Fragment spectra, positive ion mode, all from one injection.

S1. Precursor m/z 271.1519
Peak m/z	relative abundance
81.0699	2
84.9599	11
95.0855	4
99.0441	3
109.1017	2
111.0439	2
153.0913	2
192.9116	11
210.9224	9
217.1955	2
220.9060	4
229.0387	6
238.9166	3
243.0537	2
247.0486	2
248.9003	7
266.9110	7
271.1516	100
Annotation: Best ion formula, uncertain: C12H24NaO5+. Elutes at 1.3 min.

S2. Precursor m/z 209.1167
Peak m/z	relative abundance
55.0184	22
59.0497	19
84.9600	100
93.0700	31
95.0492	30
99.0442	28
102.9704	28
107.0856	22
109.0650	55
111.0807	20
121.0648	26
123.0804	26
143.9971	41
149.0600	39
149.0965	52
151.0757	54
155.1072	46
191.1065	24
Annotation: Ion formula C12H17O3+; adduct and structure open. Estimated probability 1.00. Elutes at 1.3 min.
Peak formulas, by exact mass: 55.0184 = C3H3O+; 59.0497 = C3H7O+; 93.0700 = C7H9+; 95.0492 = C6H7O+; 99.0442 = C5H7O2+; 107.0856 = C8H11+; 109.0650 = C7H9O+; 111.0807 = C7H11O+; 121.0648 = C8H9O+; 149.0600 = C9H9O2+; 151.0757 = C9H11O2+; 155.1072 = C9H15O2+; 191.1065 = C12H15O2+

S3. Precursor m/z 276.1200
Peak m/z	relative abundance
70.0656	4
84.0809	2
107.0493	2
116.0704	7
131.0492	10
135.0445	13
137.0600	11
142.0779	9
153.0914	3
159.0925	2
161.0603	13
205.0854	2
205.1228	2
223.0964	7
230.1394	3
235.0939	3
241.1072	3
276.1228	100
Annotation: Fragments with one fitting formula: 116.0704 C5H10NO2+, 107.0493 C7H7O+, 84.0809 C5H10N+, 70.0656 C4H8N+. Possible markers: 84.0809 (lysine or pipecolate immonium), 70.0656 (proline immonium). No confident formula. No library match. Elutes at 1.4 min.

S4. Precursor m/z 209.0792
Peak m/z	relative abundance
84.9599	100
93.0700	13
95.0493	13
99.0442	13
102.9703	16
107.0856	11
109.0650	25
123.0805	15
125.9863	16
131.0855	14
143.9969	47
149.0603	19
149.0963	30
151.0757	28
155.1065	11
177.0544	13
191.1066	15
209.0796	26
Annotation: Best ion formula, uncertain: C9H14NaO4+. This ion alone may not settle the call. Much of the strong signal is not assigned to this ion. Elutes at 1.4 min.

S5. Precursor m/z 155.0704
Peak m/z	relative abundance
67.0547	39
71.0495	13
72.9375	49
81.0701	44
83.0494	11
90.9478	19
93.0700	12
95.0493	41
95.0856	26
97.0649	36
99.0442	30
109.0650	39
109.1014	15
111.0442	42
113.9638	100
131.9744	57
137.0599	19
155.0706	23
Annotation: Ion formula C8H11O3+; adduct and structure open. Estimated probability 0.97. Elutes at 1.4 min.
Peak formulas, by exact mass: 67.0547 = C5H7+; 71.0495 = C4H7O+; 81.0701 = C6H9+; 83.0494 = C5H7O+; 93.0700 = C7H9+; 95.0493 = C6H7O+; 97.0649 = C6H9O+; 99.0442 = C5H7O2+; 109.0650 = C7H9O+; 111.0442 = C6H7O2+; 137.0599 = C8H9O2+; 155.0706 = precursor

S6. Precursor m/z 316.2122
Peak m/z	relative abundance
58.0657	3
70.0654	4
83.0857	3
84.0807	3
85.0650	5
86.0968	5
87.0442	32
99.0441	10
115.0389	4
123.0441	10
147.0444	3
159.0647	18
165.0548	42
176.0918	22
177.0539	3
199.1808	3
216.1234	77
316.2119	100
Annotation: Tentatively COC(=O)CCC(=O)OCCN1C(C)(C)CC(O)CC1(C)C (C16H29NO5, [M+H]+). Estimated probability 0.59. Elutes at 1.4 min.
Chance of each structure for C16H29NO5 [M+H]+: 0.59 COC(=O)CCC(=O)OCCN1C(C)(C)CC(O)CC1(C)C; 0.06 C=C(CC(=O)OC)OOCCN1C(C)(C)CC(O)CC1(C)C; 0.03 COC(=O)CCC(=O)OCCN1C(C)(C)CCC(O)C1(C)C; 0.32 other
Peak formulas, by exact mass: 58.0657 = C3H8N+; 70.0654 = C4H8N+; 84.0807 = C5H10N+; 85.0650 = C5H9O+; 86.0968 = C5H12N+; 87.0442 = C4H7O2+; 99.0441 = C5H7O2+; 115.0389 = C5H7O3+; 123.0441 = C7H7O2+; 159.0647 = C7H11O4+; 165.0548 = C9H9O3+; 176.0918 = C7H14NO4+; 216.1234 = C10H18NO4+; 316.2119 = precursor

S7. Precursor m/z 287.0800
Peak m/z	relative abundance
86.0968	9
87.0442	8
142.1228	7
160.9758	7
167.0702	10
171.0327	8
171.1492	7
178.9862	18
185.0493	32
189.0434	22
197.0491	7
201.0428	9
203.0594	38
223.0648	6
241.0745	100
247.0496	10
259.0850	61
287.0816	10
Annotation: Likely metal adduct ion. Estimated probability 0.51. Elutes at 1.4 min.

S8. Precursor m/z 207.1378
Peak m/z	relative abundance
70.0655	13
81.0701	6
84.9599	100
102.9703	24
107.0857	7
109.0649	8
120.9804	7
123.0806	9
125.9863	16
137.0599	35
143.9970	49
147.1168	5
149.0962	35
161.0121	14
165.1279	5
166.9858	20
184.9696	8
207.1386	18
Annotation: Fragments with one fitting formula: 165.1279 C11H17O+, 147.1168 C11H15+, 109.0649 C7H9O+, 107.0857 C8H11+, 81.0701 C6H9+, 70.0655 C4H8N+. No confident formula. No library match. Elutes at 1.4 min.

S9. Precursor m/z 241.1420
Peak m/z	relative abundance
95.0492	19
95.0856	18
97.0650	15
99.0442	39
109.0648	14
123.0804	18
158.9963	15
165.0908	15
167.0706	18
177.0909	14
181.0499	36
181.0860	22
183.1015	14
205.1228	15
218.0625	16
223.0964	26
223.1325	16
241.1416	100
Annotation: Neutral losses: H2O to 223.1325. Fragments with one fitting formula: 109.0648 C7H9O+, 99.0442 C5H7O2+, 97.0650 C6H9O+, 95.0856 C7H11+, 95.0492 C6H7O+. No confident formula. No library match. Elutes at 1.4 min.

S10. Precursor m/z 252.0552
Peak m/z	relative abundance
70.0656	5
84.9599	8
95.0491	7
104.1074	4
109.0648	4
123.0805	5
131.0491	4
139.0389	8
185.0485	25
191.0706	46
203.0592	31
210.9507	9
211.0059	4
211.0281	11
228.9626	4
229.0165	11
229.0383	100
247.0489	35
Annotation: Likely metal adduct ion. Estimated probability 0.63. Elutes at 1.4 min.

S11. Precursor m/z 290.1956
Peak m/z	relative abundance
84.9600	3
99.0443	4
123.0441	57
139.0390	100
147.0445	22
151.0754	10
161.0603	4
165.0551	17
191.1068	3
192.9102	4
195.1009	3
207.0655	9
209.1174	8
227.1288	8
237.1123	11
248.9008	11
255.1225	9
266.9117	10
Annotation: No confident formula. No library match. Elutes at 1.4 min.

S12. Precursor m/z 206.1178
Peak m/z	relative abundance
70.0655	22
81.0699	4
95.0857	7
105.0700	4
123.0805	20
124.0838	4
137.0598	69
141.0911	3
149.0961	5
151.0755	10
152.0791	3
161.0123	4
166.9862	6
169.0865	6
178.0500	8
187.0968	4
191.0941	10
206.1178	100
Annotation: Best ion formula, uncertain: C12H16NO2+. Estimated probability 0.81. Elutes at 1.5 min.
Peak formulas, by exact mass: 70.0655 = C4H8N+; 81.0699 = C6H9+; 95.0857 = C7H11+; 105.0700 = C8H9+; 137.0598 = C8H9O2+; 141.0911 = C8H13O2+; 151.0755 = C9H11O2+; 191.0941 = C11H13NO2+•; 206.1178 = precursor

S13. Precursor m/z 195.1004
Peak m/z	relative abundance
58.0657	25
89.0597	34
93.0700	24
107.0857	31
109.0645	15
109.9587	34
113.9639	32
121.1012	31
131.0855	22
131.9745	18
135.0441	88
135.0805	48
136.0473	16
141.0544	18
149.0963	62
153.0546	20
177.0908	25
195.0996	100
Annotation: Neutral losses: H2O to 177.0908, C3H6 to 153.0546, CH2O2 + H2O to 131.0855. Fragments with one fitting formula: 153.0546 C8H9O3+, 131.0855 C10H11+, 107.0857 C8H11+, 93.0700 C7H9+, 89.0597 C4H9O2+, 58.0657 C3H8N+. Possible markers: 89.0597 (polyethylene glycol unit). No confident formula. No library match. Elutes at 1.5 min.

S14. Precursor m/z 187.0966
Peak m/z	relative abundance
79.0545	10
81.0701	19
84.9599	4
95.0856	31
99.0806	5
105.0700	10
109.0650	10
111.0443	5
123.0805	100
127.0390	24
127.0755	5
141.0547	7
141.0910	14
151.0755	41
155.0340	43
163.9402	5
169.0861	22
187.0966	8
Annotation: Ion C9H15O4+, likely [M+H]+ of C9H14O4; structure open. Estimated probability 0.89. Elutes at 1.5 min.
Peak formulas, by exact mass: 79.0545 = C6H7+; 81.0701 = C6H9+; 95.0856 = C7H11+; 99.0806 = C6H11O+; 105.0700 = C8H9+; 109.0650 = C7H9O+; 111.0443 = C6H7O2+; 127.0390 = C6H7O3+; 127.0755 = C7H11O2+; 141.0547 = C7H9O3+; 141.0910 = C8H13O2+; 151.0755 = C9H11O2+; 169.0861 = C9H13O3+; 187.0966 = precursor

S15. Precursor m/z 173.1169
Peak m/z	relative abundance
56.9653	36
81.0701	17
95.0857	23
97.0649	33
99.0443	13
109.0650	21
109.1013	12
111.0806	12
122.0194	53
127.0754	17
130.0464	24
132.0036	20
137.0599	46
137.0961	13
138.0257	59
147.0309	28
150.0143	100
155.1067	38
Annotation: Ion C9H17O3+, likely [M+H]+ of C9H16O3; structure open. Much of the strong signal is not assigned to this ion. Elutes at 1.5 min.

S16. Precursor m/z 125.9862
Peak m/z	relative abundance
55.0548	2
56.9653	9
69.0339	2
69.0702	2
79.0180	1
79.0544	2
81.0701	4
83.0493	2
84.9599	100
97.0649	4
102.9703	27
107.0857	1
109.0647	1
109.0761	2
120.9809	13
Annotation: Reads as calcium adduct ion (CaC3H4NO2+). Estimated probability 0.65. Elutes at 1.5 min.

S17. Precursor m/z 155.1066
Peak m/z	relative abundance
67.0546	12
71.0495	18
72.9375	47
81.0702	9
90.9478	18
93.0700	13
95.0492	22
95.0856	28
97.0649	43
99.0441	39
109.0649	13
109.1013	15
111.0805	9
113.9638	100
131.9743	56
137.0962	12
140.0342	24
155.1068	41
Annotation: Ion C9H15O2+, likely [M+H]+ of C9H14O2; structure open. Elutes at 1.5 min.

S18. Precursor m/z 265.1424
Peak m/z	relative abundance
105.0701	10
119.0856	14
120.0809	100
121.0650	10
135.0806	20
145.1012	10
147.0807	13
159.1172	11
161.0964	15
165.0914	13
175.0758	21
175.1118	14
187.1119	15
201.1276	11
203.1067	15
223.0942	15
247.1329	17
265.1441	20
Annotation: Neutral losses: H2O to 247.1329, CH2O2 + H2O to 201.1276, C6H10O4 to 119.0856. Fragments with one fitting formula: 159.1172 C12H15+, 145.1012 C11H13+, 121.0650 C8H9O+, 120.0809 C8H10N+, 119.0856 C9H11+, 105.0701 C8H9+. Possible markers: 120.0809 (phenylalanine immonium). No confident formula. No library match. Elutes at 1.5 min.

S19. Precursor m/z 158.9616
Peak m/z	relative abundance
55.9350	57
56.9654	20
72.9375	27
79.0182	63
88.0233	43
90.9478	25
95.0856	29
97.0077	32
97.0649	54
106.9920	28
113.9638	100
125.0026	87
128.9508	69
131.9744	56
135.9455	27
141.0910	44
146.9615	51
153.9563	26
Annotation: Likely inorganic or metal-containing ion. Estimated probability 0.80. Elutes at 1.5 min.

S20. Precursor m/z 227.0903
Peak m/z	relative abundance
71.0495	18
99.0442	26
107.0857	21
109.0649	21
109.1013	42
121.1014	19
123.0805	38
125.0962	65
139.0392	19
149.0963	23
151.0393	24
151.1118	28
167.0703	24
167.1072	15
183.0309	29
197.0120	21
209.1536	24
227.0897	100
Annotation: Neutral losses: C2H4O2 to 167.0703. Fragments with one fitting formula: 167.1072 C10H15O2+, 151.1118 C10H15O+, 139.0392 C7H7O3+, 109.1013 C8H13+, 109.0649 C7H9O+, 107.0857 C8H11+, 99.0442 C5H7O2+, 71.0495 C4H7O+. No confident formula. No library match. Elutes at 1.5 min.

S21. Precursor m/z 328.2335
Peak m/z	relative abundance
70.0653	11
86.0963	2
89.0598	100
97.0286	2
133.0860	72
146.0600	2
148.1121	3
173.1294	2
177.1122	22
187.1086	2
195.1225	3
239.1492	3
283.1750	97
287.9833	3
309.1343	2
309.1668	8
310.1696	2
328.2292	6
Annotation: Tentatively CCOCCOCCOCCOCCOCCOCCO (C14H30O7, [M+NH4]+). Estimated probability 0.62. Elutes at 1.5 min.
Chance of each structure for C14H30O7 [M+NH4]+: 0.62 CCOCCOCCOCCOCCOCCOCCO; 0.38 other
Peak formulas, by exact mass: 89.0598 = C4H9O2+; 177.1122 = C8H17O4+; 283.1750 = C12H27O7+

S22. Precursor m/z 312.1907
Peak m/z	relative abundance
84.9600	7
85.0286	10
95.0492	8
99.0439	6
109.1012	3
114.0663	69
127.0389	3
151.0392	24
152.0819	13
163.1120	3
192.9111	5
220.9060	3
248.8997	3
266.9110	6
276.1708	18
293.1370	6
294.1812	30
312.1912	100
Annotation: Neutral losses: H2O to 294.1812, 2 H2O to 276.1708. Fragments with one fitting formula: 152.0819 C7H10N3O+, 114.0663 C4H8N3O+, 99.0439 C5H7O2+, 95.0492 C6H7O+, 85.0286 C4H5O2+. No confident formula. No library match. Elutes at 1.6 min.

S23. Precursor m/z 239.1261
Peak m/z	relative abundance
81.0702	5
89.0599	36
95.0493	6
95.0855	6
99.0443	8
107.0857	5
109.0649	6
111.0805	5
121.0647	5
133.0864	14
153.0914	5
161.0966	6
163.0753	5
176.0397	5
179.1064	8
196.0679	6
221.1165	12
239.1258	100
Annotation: Best ion formula, uncertain: C11H20NaO4+. The call may need more than this one scan. Estimated probability 0.66. Elutes at 1.6 min.
Peak formulas, by exact mass: 81.0702 = C6H9+; 89.0599 = C4H9O2+; 95.0493 = C6H7O+; 95.0855 = C7H11+; 99.0443 = C5H7O2+; 107.0857 = C8H11+; 109.0649 = C7H9O+; 111.0805 = C7H11O+; 121.0647 = C8H9O+; 153.0914 = C9H13O2+; 161.0966 = C11H13O+; 179.1064 = C11H15O2+; 239.1258 = precursor

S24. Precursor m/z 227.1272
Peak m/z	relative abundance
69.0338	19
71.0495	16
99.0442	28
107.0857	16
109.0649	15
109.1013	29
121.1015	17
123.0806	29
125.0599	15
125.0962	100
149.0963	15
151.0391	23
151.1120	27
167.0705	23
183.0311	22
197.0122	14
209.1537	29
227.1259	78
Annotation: Ranked ion formulas (unconfirmed): C12H19O4+ (score 0.84, explains 80%). If C12H19O4+: peaks explained: 167.0705 C9H11O3+, 151.1120 C10H15O+, 125.0599 C7H9O2+, 109.1013 C8H13+, 109.0649 C7H9O+, 107.0857 C8H11+, 99.0442 C5H7O2+, 71.0495 C4H7O+, 69.0338 C4H5O+. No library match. Elutes at 1.6 min.

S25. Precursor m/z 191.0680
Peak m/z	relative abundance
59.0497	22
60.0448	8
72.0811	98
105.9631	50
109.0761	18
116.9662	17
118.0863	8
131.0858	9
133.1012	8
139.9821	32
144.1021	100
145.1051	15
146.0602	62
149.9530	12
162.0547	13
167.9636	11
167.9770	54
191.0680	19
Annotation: Best ion formula, uncertain: C9H12NaO3+. A better scan would help confirm this. Much of the strong signal is not assigned to this ion. Elutes at 1.6 min.

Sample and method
Source: Homo sapiens
Acquired on: Q Exactive
Method: C18 positive ESI, Q Exactive
Clinical group: healthy
Extract: ethanol-water (9:1)
Material: vagina
Study: Amerindians UrbanizationGradient
